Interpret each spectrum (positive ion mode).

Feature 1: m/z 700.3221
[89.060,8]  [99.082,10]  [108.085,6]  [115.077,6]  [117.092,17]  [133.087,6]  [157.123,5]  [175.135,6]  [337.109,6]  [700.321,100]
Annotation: Fragments with one fitting formula: 115.077 C6H11O2+, 89.060 C4H9O2+. Commonly read as 89.060 (polyethylene glycol unit), though other structures fit. RT 9.7 min.

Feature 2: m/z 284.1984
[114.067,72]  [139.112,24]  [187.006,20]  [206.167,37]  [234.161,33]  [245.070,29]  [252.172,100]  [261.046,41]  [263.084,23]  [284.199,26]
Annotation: Losses from the precursor: CH4O to 252.172. Likely formula C14H25N3O3 ([M+H]+, ion C14H26N3O3+). This scan alone may not settle the call. RT 3.5 min.

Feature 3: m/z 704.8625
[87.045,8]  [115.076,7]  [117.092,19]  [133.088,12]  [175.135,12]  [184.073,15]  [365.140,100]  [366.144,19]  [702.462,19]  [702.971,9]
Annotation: Fragments with one fitting formula: 87.045 C4H7O2+. RT 9.1 min.

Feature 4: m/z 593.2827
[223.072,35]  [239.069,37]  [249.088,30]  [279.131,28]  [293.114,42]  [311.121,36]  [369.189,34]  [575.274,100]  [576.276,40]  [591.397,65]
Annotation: Losses from the precursor: H2O to 575.274. RT 5.9 min.

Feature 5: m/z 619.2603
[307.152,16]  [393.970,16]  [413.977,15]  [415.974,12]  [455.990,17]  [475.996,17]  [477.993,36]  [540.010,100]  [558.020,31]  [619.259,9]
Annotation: Ion formula C26H44NaO15+; adduct and structure open. This ion alone may not settle the call. Much of the strong signal is not assigned to this ion. RT 3.3 min.

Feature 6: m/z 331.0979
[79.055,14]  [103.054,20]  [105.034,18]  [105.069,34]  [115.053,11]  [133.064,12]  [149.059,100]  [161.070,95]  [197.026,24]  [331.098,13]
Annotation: Likely 4,4'-Sulfonylbis[2-(prop-2-en-1-yl)phenol], C=CCc1cc(S(=O)(=O)c2ccc(O)c(CC=C)c2)ccc1O (C18H18O4S, [M+H]+). Class: Benzene and substituted derivatives. RT 5.3 min.
Chance of each structure for C18H18O4S [M+H]+: 4,4'-Sulfonylbis[2-(prop-2-en-1-yl)phenol], C=CCc1cc(S(=O)(=O)c2ccc(O)c(CC=C)c2)ccc1O: 78%; 1-prop-2-enoxy-4-(4-prop-2-enoxyphenyl)sulfonylbenzene, C=CCOc1ccc(S(=O)(=O)c2ccc(OCC=C)cc2)cc1: 12%; none of these: 10%

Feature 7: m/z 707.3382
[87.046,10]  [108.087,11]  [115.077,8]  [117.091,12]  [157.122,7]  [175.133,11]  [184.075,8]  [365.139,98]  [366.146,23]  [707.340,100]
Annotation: Fragments with one fitting formula: 87.046 C4H7O2+. RT 9.1 min.

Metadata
Source: Homo sapiens
MS platform: maXis
Preparation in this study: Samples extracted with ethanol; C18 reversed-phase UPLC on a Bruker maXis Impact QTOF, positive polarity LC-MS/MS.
Clinical group: healthy late preterm infant
Method: C18 RP-UPLC maXis Impact positive mode
Material: oral cavity swab
Tags: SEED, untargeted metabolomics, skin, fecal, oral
